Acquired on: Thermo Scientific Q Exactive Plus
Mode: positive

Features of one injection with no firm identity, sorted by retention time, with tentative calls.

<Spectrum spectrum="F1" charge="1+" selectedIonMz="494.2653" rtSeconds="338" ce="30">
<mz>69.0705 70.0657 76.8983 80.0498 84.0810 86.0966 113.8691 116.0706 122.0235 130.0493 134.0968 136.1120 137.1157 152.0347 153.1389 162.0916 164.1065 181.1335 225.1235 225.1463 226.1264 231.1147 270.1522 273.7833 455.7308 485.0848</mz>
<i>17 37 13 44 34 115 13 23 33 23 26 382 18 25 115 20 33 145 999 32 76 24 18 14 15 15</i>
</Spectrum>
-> Ranked ion formulas (unconfirmed): C23H41N3NaO5S+ 0.14. Low-mass fragments fit 153.1389 C9H17N2+, 136.1120 C9H14N+, 86.0966 C5H12N+.

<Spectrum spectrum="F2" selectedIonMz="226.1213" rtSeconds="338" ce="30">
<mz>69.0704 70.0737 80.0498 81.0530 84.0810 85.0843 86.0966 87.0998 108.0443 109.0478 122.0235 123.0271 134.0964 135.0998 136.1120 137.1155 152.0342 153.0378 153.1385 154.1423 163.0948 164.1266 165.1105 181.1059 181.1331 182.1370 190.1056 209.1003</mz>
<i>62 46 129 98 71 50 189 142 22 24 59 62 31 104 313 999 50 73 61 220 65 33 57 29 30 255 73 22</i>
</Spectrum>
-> Low-mass fragments fit 153.1385 C9H17N2+, 136.1120 C9H14N+, 86.0966 C5H12N+, 84.0810 C5H10N+, 80.0498 C5H6N+, 69.0704 C5H9+. The spectrum may be mixed.

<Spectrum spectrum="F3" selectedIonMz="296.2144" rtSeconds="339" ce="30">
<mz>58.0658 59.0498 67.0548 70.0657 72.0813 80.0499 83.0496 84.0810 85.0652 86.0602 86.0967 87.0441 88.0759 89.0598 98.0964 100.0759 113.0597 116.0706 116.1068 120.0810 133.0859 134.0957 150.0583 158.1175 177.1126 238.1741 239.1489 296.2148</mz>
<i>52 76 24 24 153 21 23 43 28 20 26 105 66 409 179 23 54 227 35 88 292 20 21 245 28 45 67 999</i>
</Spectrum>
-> Low-mass fragments fit 120.0810 C8H10N+, 98.0964 C6H12N+, 89.0598 C4H9O2+, 88.0759 C4H10NO+, 87.0441 C4H7O2+, 86.0967 C5H12N+, 85.0652 C5H9O+, 84.0810 C5H10N+, 83.0496 C5H7O+, 80.0499 C5H6N+, 72.0813 C4H10N+, 70.0657 C4H8N+, 67.0548 C5H7+, 59.0498 C3H7O+, 58.0658 C3H8N+.

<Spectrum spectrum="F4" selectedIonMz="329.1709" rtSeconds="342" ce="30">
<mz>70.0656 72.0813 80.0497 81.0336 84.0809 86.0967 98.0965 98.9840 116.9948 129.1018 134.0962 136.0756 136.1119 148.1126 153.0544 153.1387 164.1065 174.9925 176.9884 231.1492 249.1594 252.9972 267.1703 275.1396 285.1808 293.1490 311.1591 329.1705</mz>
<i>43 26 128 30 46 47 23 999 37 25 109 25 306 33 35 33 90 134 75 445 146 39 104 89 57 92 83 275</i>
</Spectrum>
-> Tentative composition C15H25N2O6+. Another ion of the same compound would help confirm this.
Peaks:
- 329.1705 precursor
- 311.1591 C15H23N2O5+
- 293.1490 C15H21N2O4+
- 285.1808 C14H25N2O4+
- 275.1396 C15H19N2O3+
- 267.1703 C14H23N2O3+
- 249.1594 C14H21N2O2+
- 231.1492 C14H19N2O+
- 164.1065 C10H14NO+
- 136.1119 C9H14N+
- 134.0962 C9H12N+
- 86.0967 C5H12N+
- 84.0809 C5H10N+
- 80.0497 C5H6N+
- 70.0656 C4H8N+

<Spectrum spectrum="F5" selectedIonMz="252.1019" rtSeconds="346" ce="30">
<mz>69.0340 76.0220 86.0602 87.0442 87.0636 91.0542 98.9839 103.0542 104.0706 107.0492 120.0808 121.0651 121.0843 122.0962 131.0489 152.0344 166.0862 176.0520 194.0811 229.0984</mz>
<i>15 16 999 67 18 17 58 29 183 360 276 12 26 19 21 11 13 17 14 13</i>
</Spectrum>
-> Ranked ion formulas (unconfirmed): C16H14NO2+ 0.82. If right, neutral C16H13NO2, [M+H]+. Assuming C16H14NO2+: fragments: 120.0808 C8H10N+, 107.0492 C7H7O+, 87.0442 C4H7O2+, 86.0602 C4H8NO+. The spectrum may be mixed.

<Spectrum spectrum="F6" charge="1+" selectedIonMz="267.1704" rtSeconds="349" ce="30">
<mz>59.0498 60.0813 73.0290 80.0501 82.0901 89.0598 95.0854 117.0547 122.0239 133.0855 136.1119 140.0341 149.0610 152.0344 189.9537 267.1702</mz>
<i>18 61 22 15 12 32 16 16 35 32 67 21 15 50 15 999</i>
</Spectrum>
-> Low-mass fragments fit 140.0341 C6H6NO3+, 136.1119 C9H14N+, 117.0547 C5H9O3+, 95.0854 C7H11+, 89.0598 C4H9O2+, 80.0501 C5H6N+, 73.0290 C3H5O2+, 60.0813 C3H10N+, 59.0498 C3H7O+.

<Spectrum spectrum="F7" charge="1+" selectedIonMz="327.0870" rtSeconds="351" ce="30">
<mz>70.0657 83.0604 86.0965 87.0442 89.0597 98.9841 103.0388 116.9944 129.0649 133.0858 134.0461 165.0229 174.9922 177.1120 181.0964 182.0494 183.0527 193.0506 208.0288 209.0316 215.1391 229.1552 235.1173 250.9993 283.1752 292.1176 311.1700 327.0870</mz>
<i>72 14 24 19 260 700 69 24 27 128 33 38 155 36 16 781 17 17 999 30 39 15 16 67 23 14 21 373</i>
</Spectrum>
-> [M+H]+ of C11H14N6O4S; best candidate, uncertain: CSc1nc(NC(=O)NC(C(=O)O)C(C)O)c2[nH]cnc2n1.
Structure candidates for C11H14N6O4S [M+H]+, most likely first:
- CSc1nc(NC(=O)NC(C(=O)O)C(C)O)c2[nH]cnc2n1: 51%
- not listed: 49%
Peaks:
- 327.0870 precursor
- 208.0288 C7H6N5OS+
- 182.0494 C6H8N5S+
- 103.0388 C4H7O3+
- 89.0597 C4H9O2+
- 70.0657 C4H8N+

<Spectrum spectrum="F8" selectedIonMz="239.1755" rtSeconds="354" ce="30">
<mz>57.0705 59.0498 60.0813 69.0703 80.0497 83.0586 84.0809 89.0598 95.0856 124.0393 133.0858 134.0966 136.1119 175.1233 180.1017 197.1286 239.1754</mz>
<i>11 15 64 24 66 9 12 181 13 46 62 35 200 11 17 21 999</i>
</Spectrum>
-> Tentative composition C13H23N2O2+.
Peaks:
- 239.1754 precursor
- 197.1286 C10H17N2O2+
- 180.1017 C10H14NO2+
- 175.1233 C11H15N2+
- 136.1119 C9H14N+
- 134.0966 C9H12N+
- 124.0393 C6H6NO2+
- 95.0856 C7H11+
- 84.0809 C5H10N+
- 80.0497 C5H6N+
- 69.0703 C5H9+
- 60.0813 C3H10N+
- 59.0498 C3H7O+
- 57.0705 C4H9+

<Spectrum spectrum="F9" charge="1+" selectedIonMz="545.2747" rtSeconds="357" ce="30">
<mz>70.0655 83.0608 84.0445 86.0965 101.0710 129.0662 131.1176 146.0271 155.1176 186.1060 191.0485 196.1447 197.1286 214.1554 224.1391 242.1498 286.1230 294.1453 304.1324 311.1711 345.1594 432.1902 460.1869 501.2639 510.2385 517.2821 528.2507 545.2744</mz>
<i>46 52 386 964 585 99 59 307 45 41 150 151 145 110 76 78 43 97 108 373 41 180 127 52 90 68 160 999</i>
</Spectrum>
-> Tentative composition C23H41N6O7S+.
Peaks:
- 545.2744 precursor
- 528.2507 C23H38N5O7S+
- 517.2821 C22H41N6O6S+
- 510.2385 C23H36N5O6S+
- 460.1869 C18H30N5O7S+
- 432.1902 C17H30N5O6S+
- 345.1594 C14H25N4O4S+
- 311.1711 C14H23N4O4+
- 294.1453 C14H20N3O4+
- 242.1498 C11H20N3O3+
- 224.1391 C11H18N3O2+
- 214.1554 C10H20N3O2+
- 197.1286 C10H17N2O2+
- 196.1447 C10H18N3O+
- 186.1060 C8H16N3S+
- 155.1176 C8H15N2O+
- 146.0271 C5H8NO2S+
- 131.1176 C6H15N2O+
- 129.0662 C5H9N2O2+
- 101.0710 C4H9N2O+
- 86.0965 C5H12N+
- 84.0445 C4H6NO+
- 83.0608 C4H7N2+
- 70.0655 C4H8N+

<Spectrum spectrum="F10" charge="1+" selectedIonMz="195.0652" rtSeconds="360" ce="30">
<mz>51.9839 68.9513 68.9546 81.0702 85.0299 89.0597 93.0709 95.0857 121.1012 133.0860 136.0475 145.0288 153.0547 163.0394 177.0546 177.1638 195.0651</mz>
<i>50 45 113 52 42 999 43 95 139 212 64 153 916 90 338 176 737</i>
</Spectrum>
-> The ion is C10H11O4+. The spectrum may be mixed.

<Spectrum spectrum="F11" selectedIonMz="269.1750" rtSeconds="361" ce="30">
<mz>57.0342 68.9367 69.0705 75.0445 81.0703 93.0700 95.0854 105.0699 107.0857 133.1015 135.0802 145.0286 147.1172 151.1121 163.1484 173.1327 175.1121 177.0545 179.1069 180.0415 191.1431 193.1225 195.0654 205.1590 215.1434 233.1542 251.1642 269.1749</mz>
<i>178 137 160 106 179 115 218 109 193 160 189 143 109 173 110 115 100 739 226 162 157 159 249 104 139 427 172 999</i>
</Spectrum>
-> The ion is C15H25O4+.
Peaks:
- 269.1749 precursor
- 251.1642 C15H23O3+
- 233.1542 C15H21O2+
- 215.1434 C15H19O+
- 205.1590 C14H21O+
- 193.1225 C12H17O2+
- 191.1431 C13H19O+
- 179.1069 C11H15O2+
- 175.1121 C12H15O+
- 173.1327 C13H17+
- 163.1484 C12H19+
- 151.1121 C10H15O+
- 147.1172 C11H15+
- 135.0802 C9H11O+
- 107.0857 C8H11+
- 105.0699 C8H9+
- 95.0854 C7H11+
- 93.0700 C7H9+
- 81.0703 C6H9+
- 75.0445 C3H7O2+
- 69.0705 C5H9+
- 57.0342 C3H5O+

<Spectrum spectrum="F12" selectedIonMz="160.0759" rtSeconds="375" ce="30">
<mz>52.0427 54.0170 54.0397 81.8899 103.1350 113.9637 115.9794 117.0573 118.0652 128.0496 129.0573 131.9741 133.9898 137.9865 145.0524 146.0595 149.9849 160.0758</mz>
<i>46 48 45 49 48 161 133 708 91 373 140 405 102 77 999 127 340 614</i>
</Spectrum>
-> Tentative composition C10H10NO+. This spectrum alone may not be enough to confirm it.
Peaks:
- 160.0758 precursor
- 146.0595 C9H8NO+
- 145.0524 C9H7NO+•
- 129.0573 C9H7N+•
- 128.0496 C9H6N+
- 118.0652 C8H8N+
- 117.0573 C8H7N+•

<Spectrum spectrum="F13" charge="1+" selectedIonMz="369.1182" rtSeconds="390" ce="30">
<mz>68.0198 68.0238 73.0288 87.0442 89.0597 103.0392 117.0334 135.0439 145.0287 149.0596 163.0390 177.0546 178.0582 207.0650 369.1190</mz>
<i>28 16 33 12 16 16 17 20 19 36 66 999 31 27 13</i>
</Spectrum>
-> [M+H]+ of C17H20O9; best candidate, uncertain: 3-O-Feruloylquinic acid, COc1cc(C=CC(=O)OC2CC(O)(C(=O)O)CC(O)C2O)ccc1O. Likely class: Organooxygen compounds.
Structure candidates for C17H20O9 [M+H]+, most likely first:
- 3-O-Feruloylquinic acid, COc1cc(C=CC(=O)OC2CC(O)(C(=O)O)CC(O)C2O)ccc1O: 66%
- COc1ccc(C=CC(=O)OC2CC(O)(C(=O)O)CC(O)C2O)cc1O: 8%
- 4-Feruloylquinic acid, COc1cc(C=CC(=O)OC2C(O)CC(O)(C(=O)O)CC2O)ccc1O: 4%
- not listed: 22%
Peaks:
- 369.1190 precursor
- 177.0546 C10H9O3+
- 163.0390 C9H7O3+

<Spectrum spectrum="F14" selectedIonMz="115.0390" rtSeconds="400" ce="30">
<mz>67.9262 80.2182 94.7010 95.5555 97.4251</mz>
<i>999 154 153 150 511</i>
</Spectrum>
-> Tentative composition C5H7O3+. Another ion of the same compound would help confirm this. Some main peaks are unassigned, so the spectrum may be mixed. The spectrum may be mixed.

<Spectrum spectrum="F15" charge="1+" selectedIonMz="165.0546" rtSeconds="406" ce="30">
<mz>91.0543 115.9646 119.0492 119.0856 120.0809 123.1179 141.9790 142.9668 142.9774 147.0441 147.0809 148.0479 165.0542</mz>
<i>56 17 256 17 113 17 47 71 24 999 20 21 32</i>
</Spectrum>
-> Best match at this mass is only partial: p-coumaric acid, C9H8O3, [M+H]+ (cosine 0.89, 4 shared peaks). Ranked ion formulas (unconfirmed): C9H9O3+ 0.97. If right, neutral C9H8O3, [M+H]+. Assuming C9H9O3+: main product ions: 147.0441 C9H7O2+, 119.0492 C8H7O+, 91.0543 C7H7+. Losses from the precursor: H2O to 147.0441, CH2O2 to 119.0492.

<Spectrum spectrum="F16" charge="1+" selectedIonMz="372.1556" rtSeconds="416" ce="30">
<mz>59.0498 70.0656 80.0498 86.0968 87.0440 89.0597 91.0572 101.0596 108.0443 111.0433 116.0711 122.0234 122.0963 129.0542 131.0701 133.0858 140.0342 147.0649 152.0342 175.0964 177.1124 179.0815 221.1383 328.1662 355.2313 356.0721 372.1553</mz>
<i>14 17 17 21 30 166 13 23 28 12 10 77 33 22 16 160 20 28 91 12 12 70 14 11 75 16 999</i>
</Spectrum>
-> Ranked ion formulas (unconfirmed): C19H22N3O5+ 0.59; C17H27NO6P+ 0.15. If right, neutral C19H21N3O5, [M+H]+. Assuming C19H22N3O5+: fragments: 328.1662 C18H22N3O3+, 179.0815 C9H11N2O2+, 175.0964 C8H15O4+, 152.0342 C7H6NO3+, 147.0649 C6H11O4+, 140.0342 C6H6NO3+, 131.0701 C6H11O3+, 129.0542 C6H9O3+, 122.0963 C8H12N+, 122.0234 C6H4NO2+, 116.0711 C5H10NO2+, 111.0433 C6H7O2+, 108.0443 C6H6NO+, 101.0596 C5H9O2+, 87.0440 C4H7O2+, 86.0968 C5H12N+, 80.0498 C5H6N+, 70.0656 C4H8N+, 59.0498 C3H7O+.

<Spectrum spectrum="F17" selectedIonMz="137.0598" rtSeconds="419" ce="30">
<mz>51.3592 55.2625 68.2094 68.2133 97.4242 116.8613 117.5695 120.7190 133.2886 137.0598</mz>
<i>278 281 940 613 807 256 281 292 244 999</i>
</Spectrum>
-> Tentative composition C8H9O2+. Possibly formed in the source. Some main peaks are unassigned, so the spectrum may be mixed.

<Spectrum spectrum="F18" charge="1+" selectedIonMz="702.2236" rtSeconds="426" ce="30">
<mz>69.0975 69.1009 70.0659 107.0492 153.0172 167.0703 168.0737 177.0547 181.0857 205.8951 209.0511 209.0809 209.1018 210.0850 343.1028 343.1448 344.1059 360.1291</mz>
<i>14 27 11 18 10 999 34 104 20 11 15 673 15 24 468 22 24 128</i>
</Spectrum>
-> Tentative composition C30H40NO18+.
Peaks:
- 360.1291 C15H22NO9+
- 343.1028 C15H19O9+
- 209.0809 C11H13O4+
- 177.0547 C10H9O3+
- 167.0703 C9H11O3+

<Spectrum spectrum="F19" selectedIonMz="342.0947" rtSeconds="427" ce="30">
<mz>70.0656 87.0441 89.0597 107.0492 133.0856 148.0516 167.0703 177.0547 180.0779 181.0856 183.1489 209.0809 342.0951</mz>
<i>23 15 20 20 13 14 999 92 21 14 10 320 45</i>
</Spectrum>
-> Ranked ion formulas (unconfirmed): C11H21NO9P+ 0.70; C16H17NNaO6+ 0.24. If right, neutral C11H20NO9P, [M+H]+. Assuming C11H21NO9P+: peaks explained: 177.0547 C10H9O3+, 167.0703 C9H11O3+.
